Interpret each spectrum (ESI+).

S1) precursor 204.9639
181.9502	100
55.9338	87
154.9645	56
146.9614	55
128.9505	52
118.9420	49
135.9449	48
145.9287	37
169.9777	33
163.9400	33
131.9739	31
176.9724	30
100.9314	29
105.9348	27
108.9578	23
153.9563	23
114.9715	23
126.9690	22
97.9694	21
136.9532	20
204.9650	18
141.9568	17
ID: Likely inorganic or metal-containing ion. (p = 0.80). Retention 37 s.

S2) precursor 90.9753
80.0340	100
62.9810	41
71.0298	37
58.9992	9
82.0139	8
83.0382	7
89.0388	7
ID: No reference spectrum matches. No formula scored well. Precursor loses CO to 62.9810. Retention 48 s.

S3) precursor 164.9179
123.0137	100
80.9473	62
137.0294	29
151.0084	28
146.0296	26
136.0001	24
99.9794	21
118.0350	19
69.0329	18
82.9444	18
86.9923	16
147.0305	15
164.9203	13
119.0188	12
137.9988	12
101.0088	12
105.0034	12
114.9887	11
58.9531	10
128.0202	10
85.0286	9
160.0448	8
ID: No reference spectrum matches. No formula scored well. Retention 63 s.

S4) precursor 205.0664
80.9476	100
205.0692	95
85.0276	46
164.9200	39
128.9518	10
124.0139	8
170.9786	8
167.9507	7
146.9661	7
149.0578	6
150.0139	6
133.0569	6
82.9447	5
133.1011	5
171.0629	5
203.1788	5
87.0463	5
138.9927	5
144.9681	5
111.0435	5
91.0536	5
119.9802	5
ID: Tentative composition C6H14NaO6+. This ion alone may not settle the call. Retention 65 s.

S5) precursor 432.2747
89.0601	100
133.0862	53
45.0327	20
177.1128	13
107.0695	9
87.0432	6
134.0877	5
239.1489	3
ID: [M+NH4]+ of C18H38O10, probably Nonaethylene glycol, OCCOCCOCCOCCOCCOCCOCCOCCOCCO. Likely class: Organooxygen compounds. (p = 0.79). Retention 327 s.
Possible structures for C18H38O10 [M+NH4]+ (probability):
Nonaethylene glycol, OCCOCCOCCOCCOCCOCCOCCOCCOCCO: 79%
something else: 21%
Peak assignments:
m/z 177.1128 C8H17O4+ (*CCOCCOCCOCCO)
m/z 133.0862 C6H13O3+ (*CCOCCOCCO)
m/z 107.0695 C4H11O3+ (*OCCOCCO)
m/z 89.0601 C4H9O2+ (*CCOCCO)
m/z 87.0432 C4H7O2+
m/z 45.0327 C2H5O+

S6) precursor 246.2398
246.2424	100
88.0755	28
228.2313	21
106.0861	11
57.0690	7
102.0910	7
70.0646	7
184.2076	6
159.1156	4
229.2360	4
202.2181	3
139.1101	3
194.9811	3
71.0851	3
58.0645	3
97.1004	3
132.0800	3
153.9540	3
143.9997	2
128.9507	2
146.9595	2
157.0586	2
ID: Tentative composition C14H32NO2+. (p = 0.82). Retention 401 s.
Possible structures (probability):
2-[decyl(2-hydroxyethyl)amino]ethanol, CCCCCCCCCCN(CCO)CCO as [M+H]+: 40%
Myristic acid, CCCCCCCCCCCCCC(=O)O as [M+NH4]+: 24%
something else: 36%
Peak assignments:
m/z 246.2424 C14H32NO2+ precursor
m/z 228.2313 C14H30NO+ loss of H2O
m/z 106.0861 C4H12NO2+ loss of C10H20
m/z 102.0910 C5H12NO+ loss of C9H20O
m/z 97.1004 C7H13+ loss of C7H19NO2
m/z 88.0755 C4H10NO+ loss of C10H22O
m/z 71.0851 C5H11+ loss of C9H21NO2
m/z 70.0646 C4H8N+ loss of C10H24O2
m/z 58.0645 C3H8N+ loss of C11H24O2
m/z 57.0690 C4H9+ loss of C10H23NO2

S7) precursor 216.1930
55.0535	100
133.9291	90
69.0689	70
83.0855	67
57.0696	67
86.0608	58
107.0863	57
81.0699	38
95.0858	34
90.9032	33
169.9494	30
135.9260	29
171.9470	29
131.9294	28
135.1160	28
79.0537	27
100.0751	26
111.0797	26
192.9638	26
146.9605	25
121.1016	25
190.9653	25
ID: Tentative composition C12H26NO2+. Some main peaks are unassigned, so the spectrum may be mixed. Retention 414 s.

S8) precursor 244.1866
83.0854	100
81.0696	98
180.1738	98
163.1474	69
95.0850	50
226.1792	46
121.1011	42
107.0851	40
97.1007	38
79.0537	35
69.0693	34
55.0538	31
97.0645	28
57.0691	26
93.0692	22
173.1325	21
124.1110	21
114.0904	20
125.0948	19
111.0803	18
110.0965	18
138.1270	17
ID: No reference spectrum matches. No formula scored well. Retention 431 s.

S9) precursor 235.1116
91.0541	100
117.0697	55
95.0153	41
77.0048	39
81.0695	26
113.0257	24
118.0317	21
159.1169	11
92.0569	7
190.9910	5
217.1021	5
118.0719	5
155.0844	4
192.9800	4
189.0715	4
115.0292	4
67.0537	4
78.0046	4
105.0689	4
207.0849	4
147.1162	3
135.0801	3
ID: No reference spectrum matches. No formula scored well. Small ions: 159.1169 C12H15+, 117.0697 C9H9+, 91.0541 C7H7+, 81.0695 C6H9+. Possible markers: 91.0541 (benzyl or tropylium). Retention 432 s.

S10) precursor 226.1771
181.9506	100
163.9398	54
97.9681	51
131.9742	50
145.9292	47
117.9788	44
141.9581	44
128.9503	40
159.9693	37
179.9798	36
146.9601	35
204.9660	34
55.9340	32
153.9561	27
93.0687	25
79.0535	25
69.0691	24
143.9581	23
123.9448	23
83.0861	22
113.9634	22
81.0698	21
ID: Tentative composition C13H24NO2+. This spectrum alone may not be enough to confirm it. Some main peaks are unassigned, so the spectrum may be mixed. Retention 434 s.

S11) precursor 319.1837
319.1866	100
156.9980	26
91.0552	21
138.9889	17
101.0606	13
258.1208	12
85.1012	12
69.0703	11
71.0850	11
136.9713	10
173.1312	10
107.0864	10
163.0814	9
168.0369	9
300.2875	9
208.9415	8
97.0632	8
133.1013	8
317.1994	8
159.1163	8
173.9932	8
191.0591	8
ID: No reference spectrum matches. No formula scored well. Small ions: 159.1163 C12H15+, 133.1013 C10H13+, 101.0606 C5H9O2+, 85.1012 C6H13+, 71.0850 C5H11+, 69.0703 C5H9+. Retention 442 s.

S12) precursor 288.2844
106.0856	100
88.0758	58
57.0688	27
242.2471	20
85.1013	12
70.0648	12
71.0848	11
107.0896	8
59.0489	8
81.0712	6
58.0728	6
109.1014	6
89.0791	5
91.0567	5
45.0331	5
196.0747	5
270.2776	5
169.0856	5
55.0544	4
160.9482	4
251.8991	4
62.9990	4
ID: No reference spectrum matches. No formula scored well. Small ions: 88.0758 C4H10NO+, 85.1013 C6H13+, 71.0848 C5H11+, 70.0648 C4H8N+, 59.0489 C3H7O+, 45.0331 C2H5O+. Retention 446 s.

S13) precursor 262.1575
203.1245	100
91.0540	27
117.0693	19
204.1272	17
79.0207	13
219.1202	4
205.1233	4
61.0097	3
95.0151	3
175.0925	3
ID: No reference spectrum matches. No formula scored well. Small ions: 117.0693 C9H9+, 91.0540 C7H7+. Possible markers: 91.0540 (benzyl or tropylium). Retention 452 s.

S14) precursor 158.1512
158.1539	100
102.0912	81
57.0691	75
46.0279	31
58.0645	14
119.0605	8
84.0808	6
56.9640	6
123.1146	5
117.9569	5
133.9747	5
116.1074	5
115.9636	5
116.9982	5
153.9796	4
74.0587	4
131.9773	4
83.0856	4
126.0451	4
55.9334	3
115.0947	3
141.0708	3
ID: Ion C9H20NO+, likely [M+H]+ of C9H19NO; structure open. (p = 0.84). Retention 456 s.
Peak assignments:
m/z 158.1539 C9H20NO+ precursor
m/z 116.1074 C6H14NO+ loss of C3H6
m/z 102.0912 C5H12NO+ loss of C4H8
m/z 84.0808 C5H10N+ loss of C4H10O
m/z 83.0856 C6H11+ loss of C3H9NO
m/z 58.0645 C3H8N+ loss of C6H12O
m/z 57.0691 C4H9+ loss of C5H11NO
m/z 46.0279 CH4NO+ loss of C8H16

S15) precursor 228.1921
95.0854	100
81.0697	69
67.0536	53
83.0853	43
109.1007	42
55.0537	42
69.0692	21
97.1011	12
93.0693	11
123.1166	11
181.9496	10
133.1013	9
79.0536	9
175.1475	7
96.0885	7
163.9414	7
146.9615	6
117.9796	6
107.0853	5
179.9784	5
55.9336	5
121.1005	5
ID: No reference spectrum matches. No formula scored well. Retention 463 s.

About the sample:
Source: Taonia atomaria
Instrument: LCMS q-Tof
Preparation in this study: Fronds dipped 5 s in methanol; UHPLC (Kinetex phenylhexyl) with Bruker QToF Impact II, positive ESI; XCMS processing.
Extract: methanol, 5 s dip
Material: algal surface extract
Study: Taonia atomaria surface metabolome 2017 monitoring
